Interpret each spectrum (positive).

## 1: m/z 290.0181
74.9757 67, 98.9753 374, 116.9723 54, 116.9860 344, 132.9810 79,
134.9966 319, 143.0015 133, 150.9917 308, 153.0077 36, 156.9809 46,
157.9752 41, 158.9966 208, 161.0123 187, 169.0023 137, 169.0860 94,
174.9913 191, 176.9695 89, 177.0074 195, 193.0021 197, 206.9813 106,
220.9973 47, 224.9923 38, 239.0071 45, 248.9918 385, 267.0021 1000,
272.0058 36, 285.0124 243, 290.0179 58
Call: Reads as metal adduct ion. Retention 563 s.

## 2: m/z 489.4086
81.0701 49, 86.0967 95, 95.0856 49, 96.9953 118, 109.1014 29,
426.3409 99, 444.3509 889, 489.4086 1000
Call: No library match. Formula candidates: C27H57N2O3S+ (score 0.35, explains 95%). Neutral losses: C2H7N to 444.3509. Fragments with one fitting formula: 95.0856 C7H11+, 86.0967 C5H12N+, 81.0701 C6H9+. Retention 579 s.

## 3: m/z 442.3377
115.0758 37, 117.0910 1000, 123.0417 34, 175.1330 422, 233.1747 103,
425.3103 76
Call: Likely PPG (7), CC(O)COC(C)COC(C)COC(C)COC(C)COC(C)COC(C)CO (C21H44O8, [M+NH4]+). Likely class: Organooxygen compounds. Retention 592 s.
Ranked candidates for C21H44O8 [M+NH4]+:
- PPG (7), CC(O)COC(C)COC(C)COC(C)COC(C)COC(C)COC(C)CO, p=76%
- CC(O)COCC(C)OCC(C)OCC(C)OCC(C)OCC(C)OCC(C)O, p=4%
- not listed, p=20%
Peaks:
- m/z 117.0910 C6H13O2+
- m/z 175.1330 C9H19O3+
- m/z 233.1747 C12H25O4+
- m/z 425.3103 C21H45O8+ loss of NH3

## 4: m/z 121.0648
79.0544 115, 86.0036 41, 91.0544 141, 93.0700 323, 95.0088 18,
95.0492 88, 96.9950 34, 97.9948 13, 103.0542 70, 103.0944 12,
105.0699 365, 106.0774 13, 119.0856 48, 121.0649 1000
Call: Composition C8H9O+; not identified further. Likely class: Benzene and substituted derivatives. Retention 598 s.
Peaks:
- m/z 79.0544 C6H7+ loss of C2H2O
- m/z 91.0544 C7H7+ loss of CH2O
- m/z 93.0700 C7H9+ loss of CO
- m/z 95.0492 C6H7O+ loss of C2H2
- m/z 103.0542 C8H7+ loss of H2O
- m/z 121.0649 C8H9O+ (precursor)

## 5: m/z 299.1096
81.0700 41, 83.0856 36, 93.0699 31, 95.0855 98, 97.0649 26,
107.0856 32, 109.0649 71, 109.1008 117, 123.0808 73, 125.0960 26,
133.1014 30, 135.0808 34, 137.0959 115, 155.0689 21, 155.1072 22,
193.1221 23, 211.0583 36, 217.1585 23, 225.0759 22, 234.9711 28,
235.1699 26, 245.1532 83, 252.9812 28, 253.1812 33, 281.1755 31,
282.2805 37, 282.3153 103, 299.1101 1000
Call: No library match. Formula: undetermined. Fragments with one fitting formula: 137.0959 C9H13O+, 135.0808 C9H11O+, 133.1014 C10H13+, 125.0960 C8H13O+, 123.0808 C8H11O+, 109.1008 C8H13+, 109.0649 C7H9O+, 107.0856 C8H11+, 97.0649 C6H9O+, 95.0855 C7H11+, 93.0699 C7H9+, 83.0856 C6H11+, 81.0700 C6H9+. Retention 598 s.

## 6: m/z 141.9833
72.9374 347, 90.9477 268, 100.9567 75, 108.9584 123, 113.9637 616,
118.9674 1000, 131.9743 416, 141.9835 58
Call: Reads as inorganic or metal-containing ion. Retention 601 s.

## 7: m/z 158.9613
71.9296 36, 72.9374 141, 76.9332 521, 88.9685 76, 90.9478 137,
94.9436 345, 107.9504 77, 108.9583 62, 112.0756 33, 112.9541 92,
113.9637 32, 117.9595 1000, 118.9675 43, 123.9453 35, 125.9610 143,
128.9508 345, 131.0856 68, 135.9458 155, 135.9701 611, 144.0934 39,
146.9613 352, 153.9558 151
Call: Reads as inorganic or metal-containing ion. Retention 613 s.

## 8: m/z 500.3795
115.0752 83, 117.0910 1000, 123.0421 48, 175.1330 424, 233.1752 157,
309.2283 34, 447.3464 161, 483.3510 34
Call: Likely PPG (8), CC(O)COC(C)COC(C)COC(C)COC(C)COC(C)COC(C)COC(C)CO (C24H50O9, [M+NH4]+). Retention 614 s.
Ranked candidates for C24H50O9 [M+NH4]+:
- PPG (8), CC(O)COC(C)COC(C)COC(C)COC(C)COC(C)COC(C)COC(C)CO, p=76%
- OCCCOCCCOCCCOCCCOCCCOCCCOCCCOCCCO, p=5%
- CC(O)COC(C)COC(C)COC(C)COCC(C)OCC(C)OCC(C)OCC(C)O, p=4%
- not listed, p=15%
Peaks:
- m/z 115.0752 C6H11O2+
- m/z 117.0910 C6H13O2+
- m/z 175.1330 C9H19O3+
- m/z 233.1752 C12H25O4+

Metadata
Acquired on: Q Exactive
Method: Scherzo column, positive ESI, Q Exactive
Run type: blank
Study: Tomato Endophyte Positive Mode
Keywords: Tomato, Endophyte
Accession: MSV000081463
